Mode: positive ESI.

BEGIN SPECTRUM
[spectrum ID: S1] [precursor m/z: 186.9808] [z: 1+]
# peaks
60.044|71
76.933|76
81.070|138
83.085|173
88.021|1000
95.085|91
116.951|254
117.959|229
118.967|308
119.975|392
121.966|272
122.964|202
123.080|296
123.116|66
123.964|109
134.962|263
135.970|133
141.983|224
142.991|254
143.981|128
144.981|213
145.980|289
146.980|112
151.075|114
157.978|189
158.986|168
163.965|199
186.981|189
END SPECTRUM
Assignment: Likely inorganic or metal-containing ion. Observed at 9.3 min.

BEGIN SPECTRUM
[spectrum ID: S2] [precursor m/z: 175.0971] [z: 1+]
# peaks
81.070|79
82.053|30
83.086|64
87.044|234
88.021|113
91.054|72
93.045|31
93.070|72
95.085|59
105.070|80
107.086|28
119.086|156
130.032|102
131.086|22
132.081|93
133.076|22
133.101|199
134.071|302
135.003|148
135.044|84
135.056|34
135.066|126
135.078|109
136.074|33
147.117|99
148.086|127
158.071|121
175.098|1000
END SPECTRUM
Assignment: The ion is C9H11N4+. A better scan would help confirm this. Observed at 9.3 min.

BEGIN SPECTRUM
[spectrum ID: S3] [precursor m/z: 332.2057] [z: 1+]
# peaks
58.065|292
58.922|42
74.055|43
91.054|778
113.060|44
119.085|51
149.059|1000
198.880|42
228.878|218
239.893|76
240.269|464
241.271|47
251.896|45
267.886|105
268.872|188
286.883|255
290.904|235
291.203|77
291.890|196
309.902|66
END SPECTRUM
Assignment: Small ions: 119.085 C9H11+, 91.054 C7H7+, 58.065 C3H8N+. Often a marker: 91.054 (benzyl or tropylium); isomers are possible. No formula scored well. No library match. Observed at 9.3 min.

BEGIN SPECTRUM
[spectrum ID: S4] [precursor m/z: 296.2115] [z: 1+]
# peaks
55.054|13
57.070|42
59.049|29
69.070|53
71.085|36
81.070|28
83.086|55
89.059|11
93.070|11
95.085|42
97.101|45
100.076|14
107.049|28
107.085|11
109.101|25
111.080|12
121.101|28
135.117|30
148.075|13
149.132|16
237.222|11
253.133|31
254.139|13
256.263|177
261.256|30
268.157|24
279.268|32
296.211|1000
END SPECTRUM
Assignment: Small ions: 149.132 C11H17+, 135.117 C10H15+, 121.101 C9H13+, 109.101 C8H13+, 107.085 C8H11+, 97.101 C7H13+, 95.085 C7H11+, 93.070 C7H9+, 89.059 C4H9O2+, 83.086 C6H11+, 81.070 C6H9+, 71.085 C5H11+, 69.070 C5H9+, 59.049 C3H7O+, 57.070 C4H9+, 55.054 C4H7+. No formula scored well. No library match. Observed at 9.3 min.

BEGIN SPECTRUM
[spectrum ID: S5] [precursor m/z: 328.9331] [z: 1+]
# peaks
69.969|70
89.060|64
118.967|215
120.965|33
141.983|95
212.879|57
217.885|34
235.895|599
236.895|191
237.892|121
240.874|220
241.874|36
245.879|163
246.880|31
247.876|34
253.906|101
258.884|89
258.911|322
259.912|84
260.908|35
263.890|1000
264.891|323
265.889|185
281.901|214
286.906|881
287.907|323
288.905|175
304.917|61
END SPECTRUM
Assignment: Likely inorganic or metal-containing ion. Observed at 9.3 min.

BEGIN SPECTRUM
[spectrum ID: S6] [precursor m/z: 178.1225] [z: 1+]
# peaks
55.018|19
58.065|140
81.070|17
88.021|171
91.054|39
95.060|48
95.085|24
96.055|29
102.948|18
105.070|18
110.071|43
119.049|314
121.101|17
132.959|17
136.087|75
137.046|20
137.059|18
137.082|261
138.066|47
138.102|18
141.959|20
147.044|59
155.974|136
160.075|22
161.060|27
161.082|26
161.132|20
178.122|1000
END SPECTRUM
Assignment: Ion C11H16NO+, likely [M]+ of C11H16NO; structure open. Observed at 9.4 min.

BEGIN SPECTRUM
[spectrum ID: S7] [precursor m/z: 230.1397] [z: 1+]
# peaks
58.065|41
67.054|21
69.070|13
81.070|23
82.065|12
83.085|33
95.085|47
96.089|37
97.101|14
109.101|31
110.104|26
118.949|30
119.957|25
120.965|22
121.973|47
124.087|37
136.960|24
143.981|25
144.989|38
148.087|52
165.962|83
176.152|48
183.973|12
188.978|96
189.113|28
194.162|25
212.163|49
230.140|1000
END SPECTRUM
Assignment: The ion is C12H16N5+. A better scan would help confirm this. Observed at 9.4 min.

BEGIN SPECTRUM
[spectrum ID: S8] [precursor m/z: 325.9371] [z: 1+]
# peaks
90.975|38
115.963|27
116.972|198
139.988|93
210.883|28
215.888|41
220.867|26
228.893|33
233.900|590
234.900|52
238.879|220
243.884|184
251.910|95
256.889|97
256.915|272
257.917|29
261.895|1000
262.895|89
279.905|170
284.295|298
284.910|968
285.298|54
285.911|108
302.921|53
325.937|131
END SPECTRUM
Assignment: Likely inorganic or metal-containing ion. Observed at 9.4 min.

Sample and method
Mass spectrometer: Q Exactive
Study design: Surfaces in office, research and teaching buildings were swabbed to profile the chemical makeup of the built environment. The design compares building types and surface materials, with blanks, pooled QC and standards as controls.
Run type: blank
Method: C18 positive ESI Q Exactive Plus
Data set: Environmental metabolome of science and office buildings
